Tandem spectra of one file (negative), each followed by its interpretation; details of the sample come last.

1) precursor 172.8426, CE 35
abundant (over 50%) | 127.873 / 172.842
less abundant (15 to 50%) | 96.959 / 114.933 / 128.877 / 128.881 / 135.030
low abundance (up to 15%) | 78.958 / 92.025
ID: Likely inorganic or metal-containing ion. Confidence 0.80. tR 106 s.

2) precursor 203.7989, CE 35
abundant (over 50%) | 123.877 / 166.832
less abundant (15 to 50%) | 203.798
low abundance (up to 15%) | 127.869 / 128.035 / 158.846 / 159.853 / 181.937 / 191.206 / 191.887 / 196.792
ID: Likely inorganic or metal-containing ion. Confidence 0.80. tR 106 s.

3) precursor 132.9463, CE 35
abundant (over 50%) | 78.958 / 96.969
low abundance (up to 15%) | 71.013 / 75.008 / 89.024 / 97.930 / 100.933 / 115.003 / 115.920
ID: Likely inorganic or metal-containing ion. This scan alone may not settle the call. Confidence 0.78. The spectrum may be mixed. tR 107 s.

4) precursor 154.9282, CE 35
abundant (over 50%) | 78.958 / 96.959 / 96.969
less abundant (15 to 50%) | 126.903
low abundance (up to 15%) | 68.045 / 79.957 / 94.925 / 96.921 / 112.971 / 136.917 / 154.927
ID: Likely inorganic or metal-containing ion. Confidence 0.80. The spectrum may be mixed. tR 107 s.

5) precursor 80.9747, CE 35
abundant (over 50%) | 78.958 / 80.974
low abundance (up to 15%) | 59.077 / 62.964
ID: Composition H2O3P-; not identified further. May be an in-source fragment. tR 108 s.

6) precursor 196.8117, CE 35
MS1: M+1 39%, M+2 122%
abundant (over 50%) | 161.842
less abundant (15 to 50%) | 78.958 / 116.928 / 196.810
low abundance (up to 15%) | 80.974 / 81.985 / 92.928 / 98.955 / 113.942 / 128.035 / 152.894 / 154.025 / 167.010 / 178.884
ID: Likely inorganic or metal-containing ion. Confidence 0.80. tR 108 s.

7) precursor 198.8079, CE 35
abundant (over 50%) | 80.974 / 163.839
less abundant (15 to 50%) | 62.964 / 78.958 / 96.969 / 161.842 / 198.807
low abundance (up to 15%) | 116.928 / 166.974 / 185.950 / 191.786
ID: Likely inorganic or metal-containing ion. Confidence 0.80. The spectrum may be mixed. tR 108 s.

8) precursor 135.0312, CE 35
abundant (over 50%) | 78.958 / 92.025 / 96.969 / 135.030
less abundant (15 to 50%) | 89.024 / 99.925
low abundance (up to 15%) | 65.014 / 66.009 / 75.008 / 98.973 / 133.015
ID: Composition C5H3N4O-; not identified further. This scan alone may not settle the call. The spectrum may be mixed. tR 108 s.

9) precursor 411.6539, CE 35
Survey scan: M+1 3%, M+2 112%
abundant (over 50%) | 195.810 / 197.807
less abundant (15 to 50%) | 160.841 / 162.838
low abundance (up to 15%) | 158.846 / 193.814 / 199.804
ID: Likely inorganic or metal-containing ion. Confidence 0.80. tR 108 s.

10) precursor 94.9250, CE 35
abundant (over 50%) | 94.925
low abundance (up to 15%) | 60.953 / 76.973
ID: Likely inorganic or metal-containing ion. Confidence 0.80. tR 108 s.

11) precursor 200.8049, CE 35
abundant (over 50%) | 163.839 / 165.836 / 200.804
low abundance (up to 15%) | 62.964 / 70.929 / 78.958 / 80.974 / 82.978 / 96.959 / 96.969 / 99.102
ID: Likely inorganic or metal-containing ion. Confidence 0.80. tR 108 s.

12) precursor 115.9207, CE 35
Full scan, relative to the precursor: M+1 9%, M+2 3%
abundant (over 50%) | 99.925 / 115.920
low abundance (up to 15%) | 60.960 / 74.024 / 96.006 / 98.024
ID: Unknown. tR 108 s.

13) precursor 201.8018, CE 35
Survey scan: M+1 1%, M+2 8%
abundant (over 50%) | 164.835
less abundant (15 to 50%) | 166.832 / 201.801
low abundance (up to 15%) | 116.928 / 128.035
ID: Likely inorganic or metal-containing ion. Confidence 0.80. tR 109 s.

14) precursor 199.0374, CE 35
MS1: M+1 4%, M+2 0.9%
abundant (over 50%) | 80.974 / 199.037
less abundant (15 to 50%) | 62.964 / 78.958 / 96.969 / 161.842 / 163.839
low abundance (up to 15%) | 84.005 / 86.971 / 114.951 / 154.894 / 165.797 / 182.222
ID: Likely inorganic or metal-containing ion. Confidence 0.80. tR 109 s.

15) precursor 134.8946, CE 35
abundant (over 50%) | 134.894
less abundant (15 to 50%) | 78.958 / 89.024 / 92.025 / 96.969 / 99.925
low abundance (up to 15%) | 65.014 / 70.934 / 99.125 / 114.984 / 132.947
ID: Not annotated. tR 110 s.

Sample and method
Sample origin: Homo sapiens
Instrument: Thermo Fusion Tribrid Orbitrap
Preparation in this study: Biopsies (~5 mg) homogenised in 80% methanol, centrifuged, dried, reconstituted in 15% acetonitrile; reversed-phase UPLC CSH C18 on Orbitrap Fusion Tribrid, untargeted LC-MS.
This injection: treatment: before FMT-AID; material: colon biopsy; clinical group: ulcerative colitis; chromatography: Reversed phase; ACQUITY UPLC CSH C18 (100 x 1 mm, 1.7 um); factor: Pre-FMT
Project: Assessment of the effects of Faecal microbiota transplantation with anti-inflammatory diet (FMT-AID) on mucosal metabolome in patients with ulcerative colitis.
